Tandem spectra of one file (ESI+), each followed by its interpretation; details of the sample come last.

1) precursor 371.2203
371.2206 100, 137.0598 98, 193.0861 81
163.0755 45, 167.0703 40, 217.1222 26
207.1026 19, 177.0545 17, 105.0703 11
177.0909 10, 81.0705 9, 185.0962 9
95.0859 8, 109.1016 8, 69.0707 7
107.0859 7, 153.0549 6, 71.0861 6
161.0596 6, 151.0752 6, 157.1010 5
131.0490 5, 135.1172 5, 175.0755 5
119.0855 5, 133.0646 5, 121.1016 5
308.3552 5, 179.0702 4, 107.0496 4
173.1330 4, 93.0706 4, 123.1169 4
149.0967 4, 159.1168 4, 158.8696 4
Fragments with one fitting formula: 157.1010 C12H13+, 153.0549 C8H9O3+, 135.1172 C10H15+, 131.0490 C9H7O+, 109.1016 C8H13+, 107.0859 C8H11+, 105.0703 C8H9+, 95.0859 C7H11+, 81.0705 C6H9+, 71.0861 C5H11+. Formula: undetermined. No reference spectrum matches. RT 5.8 min.

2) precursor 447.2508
137.0599 100, 293.1150 56 "C17H18NaO3+ (loss of C10H18O)", 447.2506 43 "C27H36NaO4+ precursor"
279.1954 10 "C17H27O3+ (loss of C10H9NaO)", 199.1094 8 "C12H16NaO+", 81.0706 8 "C6H9+"
163.0759 7 "C10H11O2+", 241.1201 5 "C14H18NaO2+", 257.1171 5 "C16H17O3+ (loss of C11H19NaO)"
377.1705 5, 109.1019 4 "C8H13+", 95.0862 4 "C7H11+"
251.2007 4, 308.3338 4, 93.0705 4
77.0884 3, 272.0736 3, 176.1040 3
77.0928 2
Tentative composition C27H36NaO4+. Another ion of the same compound would help confirm this. Estimated probability 0.72. RT 5.8 min.

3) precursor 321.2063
137.0598 100, 57.0707 33 "C4H9+", 127.1120 23 "C8H15O+ (loss of C11H14O3)"
177.0908 11 "C11H13O2+ (loss of C8H16O2)", 109.1021 6 "C8H13+", 163.0763 4
67.0551 4, 179.0711 4, 303.1961 3
107.0864 2, 223.1499 2
[M+H]+ of C19H28O4; best candidate, uncertain: Gingerdione, CCCCCCCC(=O)CC(=O)CCc1ccc(O)c(OC)c1. Class: Phenols. Estimated probability 0.57. RT 5.9 min.
Ranked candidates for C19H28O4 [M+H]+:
- Gingerdione, CCCCCCCC(=O)CC(=O)CCc1ccc(O)c(OC)c1 0.57
- something else 0.43

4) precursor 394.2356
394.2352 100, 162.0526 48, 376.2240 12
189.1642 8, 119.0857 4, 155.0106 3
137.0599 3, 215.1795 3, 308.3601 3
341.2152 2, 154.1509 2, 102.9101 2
Fragments with one fitting formula: 119.0857 C9H11+. Tentative formulas, best first: C23H33NNaO3+, score 0.19. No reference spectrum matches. RT 5.9 min.

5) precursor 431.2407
431.2399 100 "C23H36NaO6+ precursor", 137.0597 40, 163.0755 19 "C10H11O2+"
211.1305 12 "C10H20NaO3+", 371.2194 7 "C21H32NaO4+ (loss of C2H4O2)", 177.0904 7 "C11H13O2+"
289.2155 6, 159.0415 3 "C8H8NaO2+", 311.1984 3 "C19H28NaO2+ (loss of C4H8O4)"
95.0858 2 "C7H11+", 81.0705 2 "C6H9+", 131.0497 2 "C9H7O+"
193.0861 2, 109.0650 2, 98.9848 1
83.0106 1
[M+Na]+ of C23H36O6; a weak lead is CCCCCCCC(CC(CCc1ccc(O)c(OC)c1)OC(C)=O)OC(C)=O or something close to it. Class: Fatty Acyls. Estimated probability 0.68. RT 5.9 min.
Ranked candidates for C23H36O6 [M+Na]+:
- CCCCCCCC(CC(CCc1ccc(O)c(OC)c1)OC(C)=O)OC(C)=O 0.68
- something else 0.32

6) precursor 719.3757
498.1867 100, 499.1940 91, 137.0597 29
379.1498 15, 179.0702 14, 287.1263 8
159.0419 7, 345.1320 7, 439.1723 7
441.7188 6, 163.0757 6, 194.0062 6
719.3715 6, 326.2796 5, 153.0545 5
Tentative formulas, best first: C40H56NaO10+, score 0.16. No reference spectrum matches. RT 5.9 min.

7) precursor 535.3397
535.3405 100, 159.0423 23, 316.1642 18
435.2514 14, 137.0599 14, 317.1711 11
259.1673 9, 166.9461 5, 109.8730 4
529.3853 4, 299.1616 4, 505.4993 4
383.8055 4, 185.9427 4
Tentative formulas, best first: C32H48NaO5+, score 0.08. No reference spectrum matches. RT 5.9 min.

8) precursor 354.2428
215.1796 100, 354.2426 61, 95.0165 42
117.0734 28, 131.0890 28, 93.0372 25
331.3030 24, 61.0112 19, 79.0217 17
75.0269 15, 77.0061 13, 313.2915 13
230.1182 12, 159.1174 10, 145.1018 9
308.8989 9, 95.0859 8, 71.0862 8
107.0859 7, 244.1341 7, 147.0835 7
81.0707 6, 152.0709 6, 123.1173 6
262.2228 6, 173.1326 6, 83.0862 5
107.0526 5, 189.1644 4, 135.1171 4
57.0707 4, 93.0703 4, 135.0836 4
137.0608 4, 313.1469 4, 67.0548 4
Tentative composition C23H32NO2+. Much of the strong signal is not assigned to this ion. RT 5.9 min.

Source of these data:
Source given for the study: Homo sapiens
Acquired on: Q Exactive
Extract: methanol-water (1:1)
Material: food: ginger
Method: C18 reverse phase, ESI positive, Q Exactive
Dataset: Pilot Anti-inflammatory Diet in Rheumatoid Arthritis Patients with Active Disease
